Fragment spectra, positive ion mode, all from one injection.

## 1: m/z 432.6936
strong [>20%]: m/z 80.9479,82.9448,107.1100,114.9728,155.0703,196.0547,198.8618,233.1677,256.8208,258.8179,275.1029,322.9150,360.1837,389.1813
Likely inorganic or metal-containing ion. This scan alone may not settle the call. The spectrum may be mixed. RT = 1.7 min CE 23.

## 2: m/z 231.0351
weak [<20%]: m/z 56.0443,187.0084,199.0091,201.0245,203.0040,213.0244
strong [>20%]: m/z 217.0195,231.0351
Likely metal adduct ion. RT = 1.7 min CE 23.

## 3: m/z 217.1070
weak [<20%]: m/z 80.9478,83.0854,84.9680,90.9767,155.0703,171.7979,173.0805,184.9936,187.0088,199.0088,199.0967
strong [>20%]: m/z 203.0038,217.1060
Ion formula probably C10H17O5+. This spectrum alone may not be enough to confirm it. The spectrum may be mixed. RT = 1.7 min CE 23.

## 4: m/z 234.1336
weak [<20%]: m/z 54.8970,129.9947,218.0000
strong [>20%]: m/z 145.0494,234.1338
Ion formula probably C10H20NO5+. RT = 1.6 min CE 23.
Annotated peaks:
145.0494 C6H9O4+ (C4H11NO lost)
234.1338 precursor

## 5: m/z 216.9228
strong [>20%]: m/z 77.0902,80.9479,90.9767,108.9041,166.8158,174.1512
Likely inorganic or metal-containing ion. RT = 1.5 min CE 23.

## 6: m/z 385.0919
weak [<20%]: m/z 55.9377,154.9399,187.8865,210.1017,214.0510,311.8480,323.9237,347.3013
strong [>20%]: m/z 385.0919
Ion formula probably C20H17O8+. This scan alone may not settle the call. RT = 1.6 min CE 23.

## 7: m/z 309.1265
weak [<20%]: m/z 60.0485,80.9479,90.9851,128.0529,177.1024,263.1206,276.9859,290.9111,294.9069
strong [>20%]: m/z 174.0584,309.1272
[M+H]+ of C15H20N2O3S, probably benzylpenilloic acid, CC1(C)SC(CNC(=O)Cc2ccccc2)NC1C(=O)O. RT = 1.7 min CE 23.
Chance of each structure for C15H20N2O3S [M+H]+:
0.73 benzylpenilloic acid, CC1(C)SC(CNC(=O)Cc2ccccc2)NC1C(=O)O
0.27 none of these
Annotated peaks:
90.9851 C2H3O2S+
128.0529 C6H10NS+ (C9H11NO3 lost)
174.0584 C7H12NO2S+ from *CC1NC(C(=O)O)C(C)(C)S1
177.1024 C10H13N2O+ (C5H8O2S lost)
263.1206 C14H19N2OS+ (CH2O2 lost)
309.1272 precursor

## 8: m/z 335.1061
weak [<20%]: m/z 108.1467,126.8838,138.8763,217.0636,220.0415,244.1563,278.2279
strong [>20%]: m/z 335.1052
Composition C16H19N2O4S+; not identified further. This scan alone may not settle the call. RT = 1.6 min CE 23.

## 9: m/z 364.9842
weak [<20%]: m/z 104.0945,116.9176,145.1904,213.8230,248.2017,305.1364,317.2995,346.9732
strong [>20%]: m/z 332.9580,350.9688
Likely inorganic or metal-containing ion. RT = 1.7 min CE 23.

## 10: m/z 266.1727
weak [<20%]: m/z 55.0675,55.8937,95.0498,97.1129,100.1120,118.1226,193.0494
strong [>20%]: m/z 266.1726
No confident formula. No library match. RT = 1.7 min CE 23.

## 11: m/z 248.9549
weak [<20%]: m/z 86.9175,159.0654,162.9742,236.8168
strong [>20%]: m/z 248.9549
Likely inorganic or metal-containing ion. RT = 1.7 min CE 23.

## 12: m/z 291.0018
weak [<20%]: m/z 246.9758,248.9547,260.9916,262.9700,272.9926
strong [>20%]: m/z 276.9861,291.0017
Likely inorganic or metal-containing ion. RT = 1.7 min CE 23.

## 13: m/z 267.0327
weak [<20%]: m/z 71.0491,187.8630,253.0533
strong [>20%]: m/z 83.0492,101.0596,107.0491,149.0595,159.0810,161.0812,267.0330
No confident formula. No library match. RT = 1.7 min CE 23.

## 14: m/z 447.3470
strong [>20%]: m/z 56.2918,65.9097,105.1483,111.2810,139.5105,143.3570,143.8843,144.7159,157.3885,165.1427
Ion formula probably C28H47O4+. Some main peaks are unassigned, so the spectrum may be mixed. RT = 1.4 min CE 23.

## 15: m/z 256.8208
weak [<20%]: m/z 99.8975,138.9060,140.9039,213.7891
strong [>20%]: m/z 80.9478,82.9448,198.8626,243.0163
Likely inorganic or metal-containing ion. The spectrum may be mixed. RT = 1.6 min CE 23.

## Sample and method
Organism: Homo sapiens
Mass spectrometer: Thermo Orbitrap Exploris 240
Treatment: mock infection
Time: 24 hours post infection
Material: cultured fibroblast cells
Strain: HFF-hTERT fibroblasts
This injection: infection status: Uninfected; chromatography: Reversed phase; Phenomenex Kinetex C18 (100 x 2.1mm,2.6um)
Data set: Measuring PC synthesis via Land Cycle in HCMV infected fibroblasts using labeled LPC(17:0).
